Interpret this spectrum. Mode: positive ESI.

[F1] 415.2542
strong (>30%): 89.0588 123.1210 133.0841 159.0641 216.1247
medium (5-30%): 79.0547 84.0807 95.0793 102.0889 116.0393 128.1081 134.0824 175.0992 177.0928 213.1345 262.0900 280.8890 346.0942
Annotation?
Low-mass fragments fit 89.0588 C4H9O2+, 84.0807 C5H10N+, 79.0547 C6H7+. No confident formula. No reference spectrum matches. Observed at 2.4 min.
